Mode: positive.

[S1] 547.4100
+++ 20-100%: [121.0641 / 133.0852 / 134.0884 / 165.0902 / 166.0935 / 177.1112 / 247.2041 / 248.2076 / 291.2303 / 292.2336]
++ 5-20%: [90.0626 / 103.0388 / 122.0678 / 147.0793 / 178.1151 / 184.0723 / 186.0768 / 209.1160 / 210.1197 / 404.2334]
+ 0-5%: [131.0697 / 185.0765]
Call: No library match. Formula candidates: C29H59N2O5S+ (score 0.10, explains 84%). Fragments with one fitting formula: 133.0852 C6H13O3+, 121.0641 C8H9O+, 103.0388 C4H7O3+. Observed at 915 s.

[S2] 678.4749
+++ 20-100%: [121.0640 [C8H9O+] / 133.0851 [C6H13O3+] / 165.0899 [C10H13O2+] / 247.2041 [C17H27O+] / 291.2299 [C19H31O2+]]
++ 5-20%: [131.0694 [C6H11O3+] / 135.0795 [C9H11O+] / 147.0794 [C10H11O+] / 149.0951 [C10H13O+] / 163.1108 [C11H15O+] / 177.1109 [C8H17O4+] / 191.1057 [C12H15O2+] / 209.1164 [C12H17O3+] / 273.2196 [C19H29O+]]
+ 0-5%: [173.0941 / 175.0956 / 193.1208 [C12H17O2+] / 211.1312 / 289.2507 [C20H33O+] / 292.2328 / 325.1764 / 335.2545]
Call: Tentatively CCCCCCCCCc1ccc(OCCOCCOCCOCCOCCOCCOCCOCCOCCOCCO)cc1 or a related isomer (C35H64O11, [M+NH4]+). Class: Phenol ethers. (p = 0.53). Observed at 916 s.
Candidates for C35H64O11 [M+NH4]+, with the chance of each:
  CCCCCCCCCc1ccc(OCCOCCOCCOCCOCCOCCOCCOCCOCCOCCO)cc1, p=34%
  CC(C)CC(C)CC(C)c1ccc(OCCOCCOCCOCCOCCOCCOCCOCCOCCOCCO)cc1, p=6%
  CCC(C)CCC(CC)c1ccc(OCCOCCOCCOCCOCCOCCOCCOCCOCCOCCO)cc1, p=6%
  CCCCCCC(C)(C)c1ccc(OCCOCCOCCOCCOCCOCCOCCOCCOCCOCCO)cc1, p=4%
  CC(C)CCCCCCc1ccc(OCCOCCOCCOCCOCCOCCOCCOCCOCCOCCO)cc1, p=3%
  other, p=47%

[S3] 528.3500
+++ 20-100%: [121.0641 [C8H9O+] / 133.0852 / 163.1106 [C11H15O+] / 165.0901 [C10H13O2+] / 177.1108 / 247.2045 [C17H27O+] / 291.2304 [C19H31O2+] / 359.2046 [C18H31O7+ loss of C10H19NO] / 387.2785]
++ 5-20%: [91.0539 [C7H7+] / 93.0697 [C7H9+] / 95.0853 [C7H11+] / 105.0700 [C8H9+] / 107.0847 [C8H11+] / 117.0694 [C9H9+] / 119.0848 [C9H11+] / 131.0842 [C10H11+] / 147.0796 [C10H11O+] / 209.1158 [C12H17O3+] / 315.1747 / 385.2699 / 386.2742]
Call: Ion formula probably C28H50NO8+. This spectrum alone may not be enough to confirm it. (p = 0.56). Observed at 917 s.

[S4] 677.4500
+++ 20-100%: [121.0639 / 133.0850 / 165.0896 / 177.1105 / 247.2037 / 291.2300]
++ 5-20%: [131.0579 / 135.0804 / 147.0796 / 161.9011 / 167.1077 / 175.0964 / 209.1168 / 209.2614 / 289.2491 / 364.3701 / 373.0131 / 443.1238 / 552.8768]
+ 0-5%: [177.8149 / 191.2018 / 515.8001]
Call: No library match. No formula scored well. Fragments with one fitting formula: 135.0804 C9H11O+, 133.0850 C6H13O3+, 121.0639 C8H9O+. Observed at 918 s.

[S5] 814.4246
+++ 20-100%: [703.3593 [C45H51O7+ loss of C6H9NO]]
++ 5-20%: [419.1912 [C22H29NO7+•] / 439.9417 / 629.5711 / 796.8722]
+ 0-5%: [183.9873 / 339.9729 / 703.9824]
Call: [M+NH4]+ of C51H56O8; best candidate, uncertain: CC(C)(c1ccc(O)cc1)c1ccc(OCC(O)COc2ccc(C(C)(C)c3ccc(OCC(O)COc4ccc(C(C)(C)c5ccc(O)cc5)cc4)cc3)cc2)cc1. Class: Benzene and substituted derivatives. This scan alone may not settle the call. (p = 0.67). Observed at 919 s.
Candidates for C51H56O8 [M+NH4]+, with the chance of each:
  CC(C)(c1ccc(O)cc1)c1ccc(OCC(O)COc2ccc(C(C)(C)c3ccc(OCC(O)COc4ccc(C(C)(C)c5ccc(O)cc5)cc4)cc3)cc2)cc1, p=67%
  other, p=33%

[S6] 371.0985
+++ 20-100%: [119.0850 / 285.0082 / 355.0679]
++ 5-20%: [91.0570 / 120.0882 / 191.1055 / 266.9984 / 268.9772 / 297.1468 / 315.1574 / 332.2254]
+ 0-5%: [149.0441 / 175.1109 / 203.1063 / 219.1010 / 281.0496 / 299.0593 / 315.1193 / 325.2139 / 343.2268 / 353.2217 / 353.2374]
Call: Likely siloxane background ion. This scan alone may not settle the call. (p = 0.93). Observed at 922 s.

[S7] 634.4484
+++ 20-100%: [121.0641 [C8H9O+] / 133.0851 [C6H13O3+] / 165.0900 [C10H13O2+] / 177.1110 [C8H17O4+] / 247.2041 [C17H27O+] / 265.1786 [C16H25O3+] / 291.2302 [C19H31O2+]]
++ 5-20%: [111.0434 [C6H7O2+] / 129.0539 [C6H9O3+] / 131.0694 [C6H11O3+] / 135.0796 [C9H11O+] / 147.0795 [C10H11O+] / 149.0953 [C10H13O+] / 163.1109 [C11H15O+] / 173.0951 [C12H13O+] / 191.1058 [C12H15O2+] / 209.1160 [C12H17O3+] / 259.1522 [C13H23O5+]]
+ 0-5%: [185.1164 [C10H17O3+] / 193.1213 / 273.2201 [C19H29O+] / 335.2560]
Call: [M+NH4]+ of C33H60O10; best candidate, uncertain: Nonoxynol-9, CCCCCCCCCc1ccc(OCCOCCOCCOCCOCCOCCOCCOCCOCCO)cc1. Class: Phenol ethers. (p = 0.64). Observed at 926 s.
Candidates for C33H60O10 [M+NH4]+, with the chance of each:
  Nonoxynol-9, CCCCCCCCCc1ccc(OCCOCCOCCOCCOCCOCCOCCOCCOCCO)cc1, p=64%
  CCC(C)CC(C)(CC)c1ccc(OCCOCCOCCOCCOCCOCCOCCOCCOCCO)cc1, p=6%
  CCC(C)CCC(CC)c1ccc(OCCOCCOCCOCCOCCOCCOCCOCCOCCO)cc1, p=5%
  CCCCCCC(C)(C)c1ccc(OCCOCCOCCOCCOCCOCCOCCOCCOCCO)cc1, p=4%
  other, p=21%

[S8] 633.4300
+++ 20-100%: [121.0641 [C8H9O+] / 133.0852 [C6H13O3+] / 165.0900 [C10H13O2+] / 177.1109 [C8H17O4+] / 247.2041 [C17H27O+] / 291.2300 [C19H31O2+]]
++ 5-20%: [147.0795 [C10H11O+] / 149.0948 [C10H13O+] / 191.1050 [C12H15O2+] / 209.1160 [C12H17O3+] / 219.0999 [C13H15O3+] / 220.1033 / 221.1375 [C10H21O5+] / 335.2552 [C21H35O3+] / 447.2564 [C22H39O9+ loss of C10H22N2O]]
+ 0-5%: [131.0692 [C6H11O3+] / 135.0802 / 167.1048 [C10H15O2+] / 211.1325 / 273.2191 [C19H29O+] / 289.2513 / 573.3948 [C31H57O9+ loss of CH4N2O]]
Call: Ion formula probably C32H61N2O10+. (p = 0.57). Observed at 928 s.
Candidates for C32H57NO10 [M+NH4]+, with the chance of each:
  CCCCCCCCCc1ccc(OCCOCCOCCOCCOCCOCCOCCOCCOC(N)=O)cc1 (in silico), p=18%
  other, p=82%

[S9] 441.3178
+++ 20-100%: [121.0641 [C8H9O+] / 133.0852 / 165.0900 [C10H13O2+] / 247.2042 [C17H27O+ loss of C8H18O5] / 291.2301 [C19H31O2+ loss of C6H14O4]]
++ 5-20%: [147.0796 [C10H11O+] / 149.0953 [C10H13O+] / 177.1109 / 209.1161 [C12H17O3+] / 315.1784 [C16H27O6+ loss of C9H18]]
+ 0-5%: [93.0695 [C7H9+] / 119.0483 / 119.0850 / 135.0791 / 163.1111 / 227.1263 [C12H19O4+] / 271.1524 [C14H23O5+ loss of C11H22O] / 367.1994 / 441.3156 [C25H45O6+ precursor]]
Call: Tentatively CCCCCCCCCc1ccc(OCCOCCOCCOCCOCCO)cc1 or a related isomer (C25H44O6, [M+H]+). (p = 0.52). Observed at 928 s.
Candidates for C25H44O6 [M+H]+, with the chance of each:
  CCCCCCCCCc1ccc(OCCOCCOCCOCCOCCO)cc1, p=12%
  CCCCCCC(C)(C)c1ccc(OCCOCCOCCOCCOCCO)cc1, p=9%
  CCC(C)CCC(CC)c1ccc(OCCOCCOCCOCCOCCO)cc1, p=4%
  other, p=75%

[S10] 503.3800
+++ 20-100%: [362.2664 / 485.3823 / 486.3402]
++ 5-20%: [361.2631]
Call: Ion formula probably C30H51N2O4+. This scan alone may not settle the call. Some main peaks are unassigned, so the spectrum may be mixed. Observed at 931 s.

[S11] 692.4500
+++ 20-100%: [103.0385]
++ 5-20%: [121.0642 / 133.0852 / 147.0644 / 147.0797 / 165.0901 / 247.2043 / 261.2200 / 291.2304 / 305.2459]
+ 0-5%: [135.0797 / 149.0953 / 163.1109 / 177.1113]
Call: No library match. Formula candidates: C42H62NO7+ (score 0.09, explains 100%). Fragments with one fitting formula: 147.0644 C6H11O4+, 133.0852 C6H13O3+, 121.0642 C8H9O+, 103.0385 C4H7O3+. Observed at 937 s.

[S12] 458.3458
+++ 20-100%: [121.0641 [C8H9O+] / 133.0852 / 165.0900 [C10H13O2+] / 209.1160 [C12H17O3+] / 247.2042 [C17H27O+] / 291.2301 / 315.1783 [C16H27O6+ loss of C9H21N]]
++ 5-20%: [147.0795 [C10H11O+] / 177.1110 / 199.1316 [C11H19O3+] / 227.1264 [C12H19O4+] / 271.1527 [C14H23O5+ loss of C11H25NO] / 441.3171 [C25H45O6+ loss of NH3]]
+ 0-5%: [93.0692 / 135.0797 / 153.0904 / 163.1115 / 288.2887 [C17H38NO2+ loss of C8H10O4] / 335.2573 / 384.2342 / 387.3122]
Call: Tentatively CCCCCCC(C)(C)c1ccc(OCCOCCOCCOCCOCCO)cc1 or a related isomer (C25H44O6, [M+NH4]+). Class: Benzene and substituted derivatives. (p = 0.52). Observed at 938 s.
Candidates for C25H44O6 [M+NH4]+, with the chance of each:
  CCCCCCC(C)(C)c1ccc(OCCOCCOCCOCCOCCO)cc1, p=26%
  CCCCCCCCCc1ccc(OCCOCCOCCOCCOCCO)cc1, p=11%
  CCCCCC(C)(CC)c1ccc(OCCOCCOCCOCCOCCO)cc1, p=4%
  CCC(C)CCC(CC)c1ccc(OCCOCCOCCOCCOCCO)cc1, p=4%
  other, p=55%

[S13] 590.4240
+++ 20-100%: [121.0640 [C8H9O+] / 133.0851 / 165.0900 [C10H13O2+] / 177.1111 / 247.2040 [C17H27O+] / 291.2301 [C19H31O2+]]
++ 5-20%: [131.0692 [C6H11O3+] / 147.0795 [C10H11O+] / 149.0951 [C10H13O+] / 209.1159 [C12H17O3+] / 273.2197 [C19H29O+]]
+ 0-5%: [135.0798 [C9H11O+] / 163.1105 [C11H15O+] / 167.1051 / 191.1054 [C12H15O2+] / 193.1214 / 211.1311 / 221.1375 / 335.2557 / 447.2562]
Call: Tentatively CCCCCCCCCc1ccc(OCCOCCOCCOCCOCCOCCOCCOCCO)cc1 or a related isomer (C31H56O9, [M+NH4]+). (p = 0.52). Observed at 941 s.
Candidates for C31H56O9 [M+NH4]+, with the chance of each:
  CCCCCCCCCc1ccc(OCCOCCOCCOCCOCCOCCOCCOCCO)cc1, p=26%
  CCCCCCC(C)(C)c1ccc(OCCOCCOCCOCCOCCOCCOCCOCCO)cc1, p=6%
  CCC(C)CCC(CC)c1ccc(OCCOCCOCCOCCOCCOCCOCCOCCO)cc1, p=4%
  CCCCC(CCCC)c1ccc(OCCOCCOCCOCCOCCOCCOCCOCCO)cc1, p=4%
  CCCCCC(C)(CC)c1ccc(OCCOCCOCCOCCOCCOCCOCCOCCO)cc1, p=3%
  other, p=57%

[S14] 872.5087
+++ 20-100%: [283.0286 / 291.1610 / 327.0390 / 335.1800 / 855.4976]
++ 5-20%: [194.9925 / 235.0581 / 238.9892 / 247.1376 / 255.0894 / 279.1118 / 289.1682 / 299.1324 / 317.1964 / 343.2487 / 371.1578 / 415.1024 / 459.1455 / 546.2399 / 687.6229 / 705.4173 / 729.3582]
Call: Ion formula probably C48H74NO13+. This scan alone may not settle the call. Observed at 944 s.

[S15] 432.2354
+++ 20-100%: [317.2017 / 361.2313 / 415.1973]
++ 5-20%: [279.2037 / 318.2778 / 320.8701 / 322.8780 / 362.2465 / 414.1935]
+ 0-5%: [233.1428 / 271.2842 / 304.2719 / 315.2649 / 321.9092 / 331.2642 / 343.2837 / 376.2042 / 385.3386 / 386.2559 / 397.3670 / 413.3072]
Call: Ion formula probably C24H34NO6+. This scan alone may not settle the call. Observed at 947 s.

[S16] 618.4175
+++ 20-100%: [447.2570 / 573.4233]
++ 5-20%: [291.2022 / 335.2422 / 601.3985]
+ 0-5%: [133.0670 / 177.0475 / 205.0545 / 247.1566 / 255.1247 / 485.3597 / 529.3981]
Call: Ion formula probably C32H60NO10+. This scan alone may not settle the call. Observed at 949 s.

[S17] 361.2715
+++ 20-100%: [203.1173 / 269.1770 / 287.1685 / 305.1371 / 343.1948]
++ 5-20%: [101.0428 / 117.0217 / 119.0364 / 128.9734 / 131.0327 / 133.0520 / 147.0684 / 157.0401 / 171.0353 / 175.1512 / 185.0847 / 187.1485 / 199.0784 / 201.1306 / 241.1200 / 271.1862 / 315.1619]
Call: Ion formula probably C23H37O3+. Some main peaks are unassigned, so the spectrum may be mixed. Observed at 957 s.

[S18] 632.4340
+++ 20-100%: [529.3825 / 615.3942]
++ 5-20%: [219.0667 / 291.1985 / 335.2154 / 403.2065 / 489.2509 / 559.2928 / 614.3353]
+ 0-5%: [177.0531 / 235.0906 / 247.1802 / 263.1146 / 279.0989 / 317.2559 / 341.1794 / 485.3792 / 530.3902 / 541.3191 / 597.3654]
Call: Ion formula probably C33H62NO10+. This scan alone may not settle the call. Observed at 967 s.

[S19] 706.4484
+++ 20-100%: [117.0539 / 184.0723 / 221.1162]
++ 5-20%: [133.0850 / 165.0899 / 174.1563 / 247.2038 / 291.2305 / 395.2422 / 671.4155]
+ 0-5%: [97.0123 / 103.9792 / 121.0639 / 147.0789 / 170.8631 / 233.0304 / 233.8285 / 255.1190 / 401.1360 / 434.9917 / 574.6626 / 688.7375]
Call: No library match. Formula candidates: C39H64NO10+ (score 0.59, explains 69%). If C39H64NO10+: fragment formulas: 395.2422 C22H35O6+, 291.2305 C19H31O2+, 247.2038 C17H27O+, 221.1162 C13H17O3+, 165.0899 C10H13O2+, 147.0789 C10H11O+, 121.0639 C8H9O+, 117.0539 C5H9O3+. Observed at 971 s.

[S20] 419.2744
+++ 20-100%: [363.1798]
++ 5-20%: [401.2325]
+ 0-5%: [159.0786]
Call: The ion is C23H40NaO5+. Another ion of the same compound would help confirm this. Some main peaks are unassigned, so the spectrum may be mixed. Observed at 979 s.

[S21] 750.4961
+++ 20-100%: [103.0384 [C4H7O3+ (*COCC(=O)OC)] / 117.0540 [C5H9O3+ (*CCOCC(=O)OC)] / 247.2042 [C17H27O+ (*CCOc1ccc(CCCCCCCCC)cc1)] / 291.2303 [C19H31O2+ (*CCOCCOc1ccc(CCCCCCCCC)cc1)]]
++ 5-20%: [121.0641 [C8H9O+] / 133.0851 [C6H13O3+] / 147.0796 [C10H11O+] / 149.0952 [C10H13O+] / 161.0799 [C7H13O4+ (*CCOCCOCC(=O)OC)] / 165.0900 [C10H13O2+] / 184.0724 / 209.1158 [C12H17O3+] / 261.2198 [C18H29O+] / 305.2455 [C20H33O2+] / 387.2874 [C25H39O3+]]
+ 0-5%: [131.0694 [C6H11O3+] / 147.0644 / 163.1108 [C11H15O+] / 191.1053 [C12H15O2+] / 205.1062 / 249.1318 [C11H21O6+ (*CCOCCOCCOCCOCC(=O)OC)] / 273.2206 [C19H29O+]]
Call: [M+NH4]+ of C38H68O13, probably CCCCCCCCCc1ccc(OCCOCCOCCOCCOCCOCCOCCOCCOCCOCCOCC(=O)OC)cc1. Class: Phenol ethers. (p = 0.72). Observed at 981 s.
Candidates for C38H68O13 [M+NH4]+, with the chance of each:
  CCCCCCCCCc1ccc(OCCOCCOCCOCCOCCOCCOCCOCCOCCOCCOCC(=O)OC)cc1, p=72%
  CCCCCCCCCc1ccc(OCCOCCOCCOCCOCCOCCOCCOCCOCCOCCOCCC(=O)O)cc1, p=5%
  other, p=23%

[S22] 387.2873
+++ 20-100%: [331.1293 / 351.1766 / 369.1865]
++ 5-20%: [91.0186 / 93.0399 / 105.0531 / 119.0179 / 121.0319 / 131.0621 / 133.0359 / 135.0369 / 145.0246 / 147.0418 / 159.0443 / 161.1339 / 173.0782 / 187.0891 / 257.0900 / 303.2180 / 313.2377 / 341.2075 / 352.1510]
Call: The ion is C25H39O3+. This scan alone may not settle the call. Some main peaks are unassigned, so the spectrum may be mixed. Observed at 983 s.

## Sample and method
Species: Homo sapiens
MS platform: LTQ Orbitrap Velos
Preparation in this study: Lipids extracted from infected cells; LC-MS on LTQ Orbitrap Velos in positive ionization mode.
Treatment: mock infection
Strain: 2B4
Time: 36 h post-infection
Material: cells
Method: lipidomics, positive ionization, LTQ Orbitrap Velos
Dose: MOI 5
Title: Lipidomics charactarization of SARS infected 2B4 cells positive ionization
Keywords: proteomics
Repository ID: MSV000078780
